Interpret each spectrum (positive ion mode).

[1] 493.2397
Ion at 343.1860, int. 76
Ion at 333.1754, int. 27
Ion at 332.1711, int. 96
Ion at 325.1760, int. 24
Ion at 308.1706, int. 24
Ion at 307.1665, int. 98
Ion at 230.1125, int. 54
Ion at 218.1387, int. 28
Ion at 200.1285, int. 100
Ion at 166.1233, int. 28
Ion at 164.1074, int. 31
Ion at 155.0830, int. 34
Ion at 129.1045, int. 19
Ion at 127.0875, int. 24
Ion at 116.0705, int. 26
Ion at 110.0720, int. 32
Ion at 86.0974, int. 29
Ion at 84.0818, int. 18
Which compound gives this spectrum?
Small ions: 127.0875 C6H11N2O+, 116.0705 C5H10NO2+, 86.0974 C5H12N+, 84.0818 C5H10N+. Commonly read as 86.0974 (leucine or isoleucine immonium), 84.0818 (lysine or pipecolate immonium), though other structures fit. tR 2.3 min.

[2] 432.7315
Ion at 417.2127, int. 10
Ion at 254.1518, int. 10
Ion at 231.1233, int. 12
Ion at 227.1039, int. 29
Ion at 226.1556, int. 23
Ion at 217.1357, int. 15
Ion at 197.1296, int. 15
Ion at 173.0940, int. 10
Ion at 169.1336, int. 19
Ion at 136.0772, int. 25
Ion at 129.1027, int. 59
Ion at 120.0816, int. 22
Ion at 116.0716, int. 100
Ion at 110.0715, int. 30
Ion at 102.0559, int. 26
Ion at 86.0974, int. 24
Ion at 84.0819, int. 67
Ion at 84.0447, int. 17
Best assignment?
Small ions: 136.0772 C8H10NO+, 120.0816 C8H10N+, 116.0716 C5H10NO2+, 110.0715 C5H8N3+, 102.0559 C4H8NO2+, 86.0974 C5H12N+, 84.0819 C5H10N+, 84.0447 C4H6NO+. Commonly read as 136.0772 (tyrosine immonium), 120.0816 (phenylalanine immonium), 110.0715 (histidine immonium), though other structures fit. tR 2.4 min.

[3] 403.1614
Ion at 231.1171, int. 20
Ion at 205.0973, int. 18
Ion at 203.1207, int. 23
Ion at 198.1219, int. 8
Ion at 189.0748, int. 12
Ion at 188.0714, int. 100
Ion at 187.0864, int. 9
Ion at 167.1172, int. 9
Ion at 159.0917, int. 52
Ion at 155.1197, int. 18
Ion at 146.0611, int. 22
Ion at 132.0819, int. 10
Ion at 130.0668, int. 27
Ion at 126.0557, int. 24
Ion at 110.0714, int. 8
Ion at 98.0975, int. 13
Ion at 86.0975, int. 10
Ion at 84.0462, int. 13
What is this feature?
Likely formula C19H22N4O6 ([M+H]+, ion C19H23N4O6+). Estimated probability 0.77. tR 2.6 min.
Annotated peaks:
m/z 86.0975 C5H12N+
m/z 98.0975 C6H12N+
m/z 110.0714 C5H8N3+
m/z 126.0557 C6H8NO2+
m/z 132.0819 C9H10N+
m/z 146.0611 C9H8NO+
m/z 159.0917 C10H11N2+
m/z 187.0864 C11H11N2O+
m/z 188.0714 C11H10NO2+
m/z 205.0973 C11H13N2O2+ loss of C8H10N2O4

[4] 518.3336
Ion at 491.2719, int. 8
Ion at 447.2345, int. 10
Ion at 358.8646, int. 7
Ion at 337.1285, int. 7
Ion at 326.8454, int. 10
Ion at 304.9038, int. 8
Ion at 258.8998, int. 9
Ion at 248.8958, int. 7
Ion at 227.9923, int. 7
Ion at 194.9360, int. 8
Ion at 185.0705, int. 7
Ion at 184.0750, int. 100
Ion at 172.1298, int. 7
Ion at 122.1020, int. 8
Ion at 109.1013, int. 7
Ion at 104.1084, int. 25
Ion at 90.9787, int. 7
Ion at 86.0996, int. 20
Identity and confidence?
Small ions: 109.1013 C8H13+, 104.1084 C5H14NO+. Commonly read as 104.1084 (choline), though other structures fit. tR 5.7 min.

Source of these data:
Organism or sample type: Prevotella histicola
Mass spectrometer: maXis
Time: 72 h anaerobic incubation
Extract: methanol
Medium: fecal culture medium with bile salts
Method: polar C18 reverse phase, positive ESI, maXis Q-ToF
Material: bacterial culture
Strain: Prevotella histicola F0411
Project: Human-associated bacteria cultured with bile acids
